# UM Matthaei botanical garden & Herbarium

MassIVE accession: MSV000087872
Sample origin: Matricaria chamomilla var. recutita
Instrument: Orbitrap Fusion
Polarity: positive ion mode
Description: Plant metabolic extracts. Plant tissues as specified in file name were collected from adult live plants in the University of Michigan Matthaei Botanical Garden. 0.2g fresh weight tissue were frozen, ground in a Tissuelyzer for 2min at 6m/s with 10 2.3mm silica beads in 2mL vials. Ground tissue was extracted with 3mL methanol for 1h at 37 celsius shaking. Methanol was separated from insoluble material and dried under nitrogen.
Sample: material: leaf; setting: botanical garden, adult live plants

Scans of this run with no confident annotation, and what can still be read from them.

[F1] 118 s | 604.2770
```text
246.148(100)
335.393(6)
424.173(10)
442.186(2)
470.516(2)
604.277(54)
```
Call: Formula candidates: C31H42NO11+ 0.16.

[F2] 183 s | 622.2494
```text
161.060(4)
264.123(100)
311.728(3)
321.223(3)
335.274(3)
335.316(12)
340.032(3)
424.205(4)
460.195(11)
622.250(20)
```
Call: Tentative composition C30H40NO13+.
Peaks: 622.250: precursor | 264.123: C14H18NO4+

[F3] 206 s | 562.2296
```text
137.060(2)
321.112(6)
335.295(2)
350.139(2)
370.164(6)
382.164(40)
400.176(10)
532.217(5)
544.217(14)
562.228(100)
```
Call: Ion C28H36NO11+, likely [M+H]+ of C28H35NO11; structure open.
Peaks: 562.228: precursor | 544.217: C28H34NO10+ (H2O lost) | 532.217: C27H34NO10+ (CH2O lost) | 400.176: C22H26NO6+ (C6H10O5 lost) | 382.164: C22H24NO5+ (C6H12O6 lost) | 370.164: C21H24NO5+ (C7H12O6 lost) | 350.139: C21H20NO4+ | 321.112: C20H17O4+ | 137.060: C8H9O2+

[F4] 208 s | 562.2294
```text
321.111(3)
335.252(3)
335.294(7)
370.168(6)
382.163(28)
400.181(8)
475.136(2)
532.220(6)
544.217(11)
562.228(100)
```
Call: Ion C28H36NO11+, likely [M+H]+ of C28H35NO11; structure open.
Peaks: 562.228: precursor | 544.217: C28H34NO10+ (H2O lost) | 532.220: C27H34NO10+ (CH2O lost) | 382.163: C22H24NO5+ (C6H12O6 lost) | 321.111: C20H17O4+

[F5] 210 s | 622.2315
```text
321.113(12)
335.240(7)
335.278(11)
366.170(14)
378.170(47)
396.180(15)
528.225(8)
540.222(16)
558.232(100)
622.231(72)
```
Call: Formula candidates: C30H40NO11S+ 0.51. Under C30H40NO11S+: fragments: 558.232 C29H36NO10+, 540.222 C29H34NO9+, 378.170 C23H24NO4+, 366.170 C22H24NO4+, 335.240 C21H35OS+, 321.113 C20H17O4+.

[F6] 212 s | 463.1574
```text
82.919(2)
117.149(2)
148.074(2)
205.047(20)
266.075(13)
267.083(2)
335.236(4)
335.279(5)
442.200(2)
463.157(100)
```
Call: Tentatively COc1cc(C(O)C(CO)Oc2c(OC)cc(C(O)C(O)CO)cc2OC)ccc1O (C21H28O10, [M+Na]+). This scan alone may not settle the call.
Candidates for C21H28O10 [M+Na]+, with the chance of each: COc1cc(C(O)C(CO)Oc2c(OC)cc(C(O)C(O)CO)cc2OC)ccc1O: 0.58 | other: 0.42
Peaks: 463.157: precursor | 267.083: C11H16NaO6+ (C10H12O4 lost) | 266.075: C11H15NaO6+• | 205.047: C9H10NaO4+

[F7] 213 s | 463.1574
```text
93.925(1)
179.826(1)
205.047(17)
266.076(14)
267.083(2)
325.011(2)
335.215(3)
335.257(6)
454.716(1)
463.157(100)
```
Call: Tentatively COc1cc(C(O)C(CO)Oc2c(OC)cc(C(O)C(O)CO)cc2OC)ccc1O (C21H28O10, [M+Na]+). This scan alone may not settle the call.
Candidates for C21H28O10 [M+Na]+, with the chance of each: COc1cc(C(O)C(CO)Oc2c(OC)cc(C(O)C(O)CO)cc2OC)ccc1O: 0.58 | other: 0.42
Peaks: 463.157: precursor | 267.083: C11H16NaO6+ (C10H12O4 lost) | 266.076: C11H15NaO6+• | 205.047: C9H10NaO4+

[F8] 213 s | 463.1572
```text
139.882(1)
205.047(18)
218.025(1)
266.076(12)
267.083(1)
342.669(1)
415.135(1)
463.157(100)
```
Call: Tentatively COc1cc(C(O)C(CO)Oc2c(OC)cc(C(O)C(O)CO)cc2OC)ccc1O (C21H28O10, [M+Na]+).
Candidates for C21H28O10 [M+Na]+, with the chance of each: COc1cc(C(O)C(CO)Oc2c(OC)cc(C(O)C(O)CO)cc2OC)ccc1O: 0.61 | other: 0.39
Peaks: 463.157: precursor | 415.135: C20H24NaO8+ (CH4O2 lost) | 267.083: C11H16NaO6+ (C10H12O4 lost) | 266.076: C11H15NaO6+• | 205.047: C9H10NaO4+

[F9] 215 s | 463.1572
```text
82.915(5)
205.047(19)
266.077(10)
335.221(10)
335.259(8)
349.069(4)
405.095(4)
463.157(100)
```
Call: Tentative composition C21H28NaO10+.
Peaks: 463.157: precursor | 266.077: C11H15NaO6+• | 205.047: C9H10NaO4+

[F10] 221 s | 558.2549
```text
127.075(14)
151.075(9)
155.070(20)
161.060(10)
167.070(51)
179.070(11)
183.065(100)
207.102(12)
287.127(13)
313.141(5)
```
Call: Tentative composition C26H40NO12+.
Peaks: 287.127: C17H19O4+ | 207.102: C12H15O3+ | 183.065: C9H11O4+ | 179.070: C10H11O3+ | 167.070: C9H11O3+ | 161.060: C10H9O2+ | 155.070: C8H11O3+ | 151.075: C9H11O2+ | 127.075: C7H11O2+

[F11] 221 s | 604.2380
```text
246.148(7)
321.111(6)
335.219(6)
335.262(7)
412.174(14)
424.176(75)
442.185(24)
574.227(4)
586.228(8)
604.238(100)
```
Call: Tentative composition C30H38NO12+.
Peaks: 604.238: precursor | 586.228: C30H36NO11+ (H2O lost) | 574.227: C29H36NO11+ (CH2O lost) | 442.185: C24H28NO7+ (C6H10O5 lost) | 424.176: C24H26NO6+ (C6H12O6 lost) | 321.111: C20H17O4+ | 246.148: C15H20NO2+

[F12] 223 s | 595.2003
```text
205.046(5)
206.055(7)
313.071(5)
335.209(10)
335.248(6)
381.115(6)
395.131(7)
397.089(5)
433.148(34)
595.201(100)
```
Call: Tentative composition C26H36NaO14+.
Peaks: 595.201: precursor | 433.148: C20H26NaO9+ (C6H10O5 lost) | 395.131: C17H24NaO9+ | 381.115: C16H22NaO9+ | 313.071: C17H13O6+ | 206.055: C9H11NaO4+• | 205.046: C9H10NaO4+

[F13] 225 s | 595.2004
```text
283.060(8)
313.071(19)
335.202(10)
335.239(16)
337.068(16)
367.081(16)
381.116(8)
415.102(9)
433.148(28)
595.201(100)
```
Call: Tentative composition C26H36NaO14+.
Peaks: 595.201: precursor | 433.148: C20H26NaO9+ (C6H10O5 lost) | 415.102: C19H20NaO9+ (C7H16O5 lost) | 381.116: C16H22NaO9+ | 335.202: C23H27O2+ | 313.071: C17H13O6+ | 283.060: C16H11O5+

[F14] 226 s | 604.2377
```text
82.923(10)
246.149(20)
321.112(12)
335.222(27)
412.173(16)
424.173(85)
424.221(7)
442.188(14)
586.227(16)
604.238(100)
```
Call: Tentative composition C30H38NO12+.
Peaks: 604.238: precursor | 586.227: C30H36NO11+ (H2O lost) | 442.188: C24H28NO7+ (C6H10O5 lost) | 424.173: C21H28O9+• | 412.173: C20H28O9+• | 335.222: C20H31O4+ | 321.112: C20H17O4+ | 246.149: C15H20NO2+

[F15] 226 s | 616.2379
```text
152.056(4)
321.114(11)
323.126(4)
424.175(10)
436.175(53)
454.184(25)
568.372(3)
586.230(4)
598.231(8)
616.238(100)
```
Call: Tentative composition C31H38NO12+.
Peaks: 616.238: precursor | 598.231: C31H36NO11+ (H2O lost) | 586.230: C30H36NO11+ (CH2O lost) | 454.184: C22H30O10+• | 436.175: C25H26NO6+ (C6H12O6 lost) | 424.175: C24H26NO6+ (C7H12O6 lost) | 321.114: C20H17O4+ | 152.056: C4H10NO5+

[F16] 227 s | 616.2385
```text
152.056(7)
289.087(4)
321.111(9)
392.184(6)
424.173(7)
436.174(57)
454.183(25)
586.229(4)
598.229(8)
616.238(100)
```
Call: Tentative composition C31H38NO12+.
Peaks: 616.238: precursor | 598.229: C31H36NO11+ (H2O lost) | 586.229: C30H36NO11+ (CH2O lost) | 454.183: C22H30O10+• | 436.174: C25H26NO6+ (C6H12O6 lost) | 424.173: C21H28O9+• | 392.184: C24H26NO4+ | 321.111: C20H17O4+ | 289.087: C19H13O3+ | 152.056: C4H10NO5+

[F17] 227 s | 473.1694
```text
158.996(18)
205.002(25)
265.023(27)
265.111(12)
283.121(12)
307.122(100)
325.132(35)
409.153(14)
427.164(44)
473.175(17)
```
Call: Neutral losses: CH2O2 to 427.164, CH2O2 + H2O to 409.153. Formula candidates: C19H29N4O8S+ 0.14.

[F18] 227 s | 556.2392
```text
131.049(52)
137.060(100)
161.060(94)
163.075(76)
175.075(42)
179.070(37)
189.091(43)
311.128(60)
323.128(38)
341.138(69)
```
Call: Tentatively COc1cc(C(OC2OC(CO)C(O)C(O)C2O)C(CO)Oc2ccc(C=CCO)cc2OC)ccc1O or a related isomer (C26H34O12, [M+NH4]+).
Candidates for C26H34O12 [M+NH4]+, with the chance of each: Citrusin A, COc1cc(C=CCO)ccc1OC(CO)C(O)c1ccc(OC2OC(CO)C(O)C(O)C2O)c(OC)c1: 0.30 | COc1ccc(C(OC2OC(CO)C(O)C(O)C2O)C(CO)Oc2ccc(C=CCO)cc2OC)cc1O: 0.13 | COc1cc(C(OC2OC(CO)C(O)C(O)C2O)C(CO)Oc2ccc(C=CCO)cc2OC)ccc1O: 0.11 | COc1cc(C(O)C(CO)Oc2ccc(C=CCOC3OC(CO)C(O)C(O)C3O)cc2OC)ccc1O: 0.07 | COc1cc(C(O)C(COC2OC(CO)C(O)C(O)C2O)Oc2ccc(C=CCO)cc2OC)ccc1O: 0.07 | other: 0.32
Peaks: 189.091: C12H13O2+ | 179.070: C10H11O3+ | 175.075: C11H11O2+ | 163.075: C10H11O2+ | 161.060: C10H9O2+ | 137.060: C8H9O2+ | 131.049: C9H7O+

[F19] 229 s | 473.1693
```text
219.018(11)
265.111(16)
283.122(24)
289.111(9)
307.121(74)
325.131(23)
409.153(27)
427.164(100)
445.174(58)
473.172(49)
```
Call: Reads as metal adduct ion.

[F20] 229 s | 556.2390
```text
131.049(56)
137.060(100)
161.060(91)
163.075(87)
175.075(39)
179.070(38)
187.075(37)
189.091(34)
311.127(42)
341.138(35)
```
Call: Tentatively COc1cc(C(OC2OC(CO)C(O)C(O)C2O)C(CO)Oc2ccc(C=CCO)cc2OC)ccc1O or a related isomer (C26H34O12, [M+NH4]+).
Candidates for C26H34O12 [M+NH4]+, with the chance of each: Citrusin A, COc1cc(C=CCO)ccc1OC(CO)C(O)c1ccc(OC2OC(CO)C(O)C(O)C2O)c(OC)c1: 0.30 | COc1ccc(C(OC2OC(CO)C(O)C(O)C2O)C(CO)Oc2ccc(C=CCO)cc2OC)cc1O: 0.13 | COc1cc(C(OC2OC(CO)C(O)C(O)C2O)C(CO)Oc2ccc(C=CCO)cc2OC)ccc1O: 0.11 | COc1cc(C(O)C(CO)Oc2ccc(C=CCOC3OC(CO)C(O)C(O)C3O)cc2OC)ccc1O: 0.07 | COc1cc(C(O)C(COC2OC(CO)C(O)C(O)C2O)Oc2ccc(C=CCO)cc2OC)ccc1O: 0.07 | other: 0.32
Peaks: 189.091: C12H13O2+ | 187.075: C12H11O2+ | 179.070: C10H11O3+ | 175.075: C11H11O2+ | 163.075: C10H11O2+ | 161.060: C10H9O2+ | 137.060: C8H9O2+ | 131.049: C9H7O+

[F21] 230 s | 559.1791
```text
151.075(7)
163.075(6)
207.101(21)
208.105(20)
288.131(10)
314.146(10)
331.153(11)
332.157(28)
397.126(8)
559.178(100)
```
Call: Tentative composition C26H32NaO12+. This scan alone may not settle the call.
Candidates for C26H32O12 [M+Na]+, with the chance of each: CC(C)(O)CCc1c(OC2OC(CO)C(O)C(O)C2O)cc(O)c2c1OC(c1ccc(O)cc1)C(O)C2=O: 0.06 | CC(C)(O)CCc1c(OC2OC(CO)C(O)C(O)C2O)cc2c(c1O)C(=O)C(O)C(c1ccc(O)cc1)O2: 0.04 | other: 0.90
Peaks: 559.178: precursor | 397.126: C20H22NaO7+ (C6H10O5 lost) | 207.101: C12H15O3+ | 163.075: C10H11O2+ | 151.075: C9H11O2+

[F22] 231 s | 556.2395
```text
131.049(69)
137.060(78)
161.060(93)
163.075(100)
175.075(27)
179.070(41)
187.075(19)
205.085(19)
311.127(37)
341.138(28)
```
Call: Tentatively COc1cc(C(OC2OC(CO)C(O)C(O)C2O)C(CO)Oc2ccc(C=CCO)cc2OC)ccc1O or a related isomer (C26H34O12, [M+NH4]+).
Candidates for C26H34O12 [M+NH4]+, with the chance of each: Citrusin A, COc1cc(C=CCO)ccc1OC(CO)C(O)c1ccc(OC2OC(CO)C(O)C(O)C2O)c(OC)c1: 0.30 | COc1ccc(C(OC2OC(CO)C(O)C(O)C2O)C(CO)Oc2ccc(C=CCO)cc2OC)cc1O: 0.13 | COc1cc(C(OC2OC(CO)C(O)C(O)C2O)C(CO)Oc2ccc(C=CCO)cc2OC)ccc1O: 0.11 | COc1cc(C(O)C(CO)Oc2ccc(C=CCOC3OC(CO)C(O)C(O)C3O)cc2OC)ccc1O: 0.07 | COc1cc(C(O)C(COC2OC(CO)C(O)C(O)C2O)Oc2ccc(C=CCO)cc2OC)ccc1O: 0.07 | other: 0.32
Peaks: 205.085: C12H13O3+ | 187.075: C12H11O2+ | 179.070: C10H11O3+ | 175.075: C11H11O2+ | 163.075: C10H11O2+ | 161.060: C10H9O2+ | 137.060: C8H9O2+ | 131.049: C9H7O+

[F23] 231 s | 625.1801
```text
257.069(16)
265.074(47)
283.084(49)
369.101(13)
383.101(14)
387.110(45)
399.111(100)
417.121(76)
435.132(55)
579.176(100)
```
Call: Tentative composition C28H33O16+. This scan alone may not settle the call.

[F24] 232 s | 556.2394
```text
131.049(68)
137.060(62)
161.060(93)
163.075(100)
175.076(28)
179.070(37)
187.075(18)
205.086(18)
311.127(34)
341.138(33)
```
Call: Tentatively COc1cc(C(OC2OC(CO)C(O)C(O)C2O)C(CO)Oc2ccc(C=CCO)cc2OC)ccc1O or a related isomer (C26H34O12, [M+NH4]+).
Candidates for C26H34O12 [M+NH4]+, with the chance of each: Citrusin A, COc1cc(C=CCO)ccc1OC(CO)C(O)c1ccc(OC2OC(CO)C(O)C(O)C2O)c(OC)c1: 0.30 | COc1ccc(C(OC2OC(CO)C(O)C(O)C2O)C(CO)Oc2ccc(C=CCO)cc2OC)cc1O: 0.13 | COc1cc(C(OC2OC(CO)C(O)C(O)C2O)C(CO)Oc2ccc(C=CCO)cc2OC)ccc1O: 0.11 | COc1cc(C(O)C(CO)Oc2ccc(C=CCOC3OC(CO)C(O)C(O)C3O)cc2OC)ccc1O: 0.07 | COc1cc(C(O)C(COC2OC(CO)C(O)C(O)C2O)Oc2ccc(C=CCO)cc2OC)ccc1O: 0.07 | other: 0.32
Peaks: 205.086: C12H13O3+ | 187.075: C12H11O2+ | 179.070: C10H11O3+ | 175.076: C11H11O2+ | 163.075: C10H11O2+ | 161.060: C10H9O2+ | 137.060: C8H9O2+ | 131.049: C9H7O+

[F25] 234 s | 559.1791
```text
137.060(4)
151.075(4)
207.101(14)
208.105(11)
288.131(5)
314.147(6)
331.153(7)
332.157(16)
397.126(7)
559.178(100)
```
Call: Tentative composition C26H32NaO12+. This scan alone may not settle the call.
Candidates for C26H32O12 [M+Na]+, with the chance of each: CC(C)(O)CCc1c(OC2OC(CO)C(O)C(O)C2O)cc(O)c2c1OC(c1ccc(O)cc1)C(O)C2=O: 0.06 | CC(C)(O)CCc1c(OC2OC(CO)C(O)C(O)C2O)cc2c(c1O)C(=O)C(O)C(c1ccc(O)cc1)O2: 0.04 | other: 0.90
Peaks: 559.178: precursor | 397.126: C20H22NaO7+ (C6H10O5 lost) | 207.101: C12H15O3+ | 151.075: C9H11O2+ | 137.060: C8H9O2+

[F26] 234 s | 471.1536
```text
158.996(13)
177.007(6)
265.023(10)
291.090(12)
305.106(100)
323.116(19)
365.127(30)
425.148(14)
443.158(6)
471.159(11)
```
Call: Probably not a sample metabolite as such: iron adduct ion, FeC18H31N4O7+.

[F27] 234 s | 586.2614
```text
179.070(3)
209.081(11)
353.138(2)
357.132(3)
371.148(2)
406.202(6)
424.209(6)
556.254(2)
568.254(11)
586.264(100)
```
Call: Neutral losses: H2O to 568.254, CH2O to 556.254, C6H10O5 to 424.209.

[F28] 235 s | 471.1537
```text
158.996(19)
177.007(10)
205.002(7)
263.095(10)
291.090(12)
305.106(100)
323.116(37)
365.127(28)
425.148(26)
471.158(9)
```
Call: Neutral losses: CH2O2 to 425.148, C6H12O6 to 291.090. Formula candidates: C18H31O12S+ 0.54. Under C18H31O12S+: fragments: 425.148 C17H29O10S+, 365.127 C15H25O8S+, 323.116 C13H23O7S+, 305.106 C13H21O6S+, 291.090 C12H19O6S+, 263.095 C11H19O5S+, 205.002 C3H9O8S+, 158.996 C2H7O6S+.

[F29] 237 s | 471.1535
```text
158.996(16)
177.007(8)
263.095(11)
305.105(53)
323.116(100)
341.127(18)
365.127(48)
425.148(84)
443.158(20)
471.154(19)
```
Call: Neutral losses: CO to 443.158, CH2O2 to 425.148.

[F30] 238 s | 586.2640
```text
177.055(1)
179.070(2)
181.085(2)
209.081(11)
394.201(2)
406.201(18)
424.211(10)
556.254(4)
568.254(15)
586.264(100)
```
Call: Neutral losses: H2O to 568.254, CH2O to 556.254, C6H10O5 to 424.211, C6H12O6 to 406.201. Formula candidates: C31H40NO10+ 0.81; C29H41NNaO10+ 0.09. Top candidate: [M+H]+ of C31H39NO10. Under C31H40NO10+: peaks explained: 568.254 C31H38NO9+, 556.254 C30H38NO9+, 424.211 C25H30NO5+, 406.201 C25H28NO4+, 394.201 C24H28NO4+, 209.081 C11H13O4+, 179.070 C10H11O3+, 177.055 C10H9O3+.
